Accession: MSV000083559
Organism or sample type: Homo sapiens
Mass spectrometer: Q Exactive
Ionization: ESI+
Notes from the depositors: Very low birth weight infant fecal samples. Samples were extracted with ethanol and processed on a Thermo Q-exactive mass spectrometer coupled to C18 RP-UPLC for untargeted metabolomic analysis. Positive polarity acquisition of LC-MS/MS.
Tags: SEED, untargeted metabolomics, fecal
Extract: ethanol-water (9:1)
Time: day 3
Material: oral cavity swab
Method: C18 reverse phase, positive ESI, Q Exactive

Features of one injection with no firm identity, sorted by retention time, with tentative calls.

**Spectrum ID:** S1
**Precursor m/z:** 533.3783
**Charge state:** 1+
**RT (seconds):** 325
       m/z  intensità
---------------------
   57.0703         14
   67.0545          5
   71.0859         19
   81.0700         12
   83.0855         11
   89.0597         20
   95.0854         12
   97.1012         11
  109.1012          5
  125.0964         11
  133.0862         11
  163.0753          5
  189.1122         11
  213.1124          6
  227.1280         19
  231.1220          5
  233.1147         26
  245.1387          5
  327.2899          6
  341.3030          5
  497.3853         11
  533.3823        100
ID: Likely formula C30H54O6 ([M+Na]+, ion C30H54NaO6+). This scan alone may not settle the call.
Fragment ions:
  57.0703: C4H9+
  67.0545: C5H7+
  71.0859: C5H11+
  81.0700: C6H9+
  83.0855: C6H11+
  95.0854: C7H11+
  97.1012: C7H13+
  109.1012: C8H13+
  163.0753: C10H11O2+
  189.1122: C9H17O4+
  213.1124: C11H17O4+
  227.1280: C12H19O4+
  233.1147: C12H18NaO3+
  245.1387: C12H21O5+
  327.2899: C20H39O3+
  341.3030: C21H41O3+
  533.3823: C30H54NaO6+ (precursor)

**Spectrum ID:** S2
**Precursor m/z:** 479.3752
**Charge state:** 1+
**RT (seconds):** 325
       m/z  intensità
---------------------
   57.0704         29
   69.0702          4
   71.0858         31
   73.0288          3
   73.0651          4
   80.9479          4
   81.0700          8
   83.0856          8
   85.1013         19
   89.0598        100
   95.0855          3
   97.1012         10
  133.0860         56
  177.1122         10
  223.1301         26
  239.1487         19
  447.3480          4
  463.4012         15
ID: Ion formula probably C27H52NaO5+. This scan alone may not settle the call.
Fragment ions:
  57.0704: C4H9+
  69.0702: C5H9+
  71.0858: C5H11+
  73.0651: C4H9O+
  81.0700: C6H9+
  83.0856: C6H11+
  85.1013: C6H13+
  97.1012: C7H13+
  223.1301: C11H20NaO3+

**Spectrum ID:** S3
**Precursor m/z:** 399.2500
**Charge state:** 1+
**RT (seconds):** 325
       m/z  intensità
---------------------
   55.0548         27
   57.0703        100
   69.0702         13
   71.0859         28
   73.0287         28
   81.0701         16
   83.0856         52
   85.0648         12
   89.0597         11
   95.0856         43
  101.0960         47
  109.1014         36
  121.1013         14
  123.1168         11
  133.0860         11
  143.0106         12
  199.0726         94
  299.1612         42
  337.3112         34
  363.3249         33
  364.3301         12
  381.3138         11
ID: [M+H]+ of C18H39O7P, probably Tri(butoxyethyl)phosphate, CCCCOCCOP(=O)(OCCOCCCC)OCCOCCCC.
Fragment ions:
  55.0548: C4H7+
  57.0703: C4H9+ (piece *CCCC)
  69.0702: C5H9+
  71.0859: C5H11+
  73.0287: C3H5O2+
  81.0701: C6H9+
  83.0856: C6H11+
  85.0648: C5H9O+
  89.0597: C4H9O2+
  95.0856: C7H11+
  101.0960: C6H13O+ (piece *CCOCCCC)
  109.1014: C8H13+
  123.1168: C9H15+
  143.0106: C2H8O5P+
  199.0726: C6H16O5P+
  299.1612: C12H28O6P+ (piece *OP(=O)(OCCOCCCC)OCCOCCCC)
Ranked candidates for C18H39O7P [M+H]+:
  Tri(butoxyethyl)phosphate, CCCCOCCOP(=O)(OCCOCCCC)OCCOCCCC, p=0.83
  none of these, p=0.17
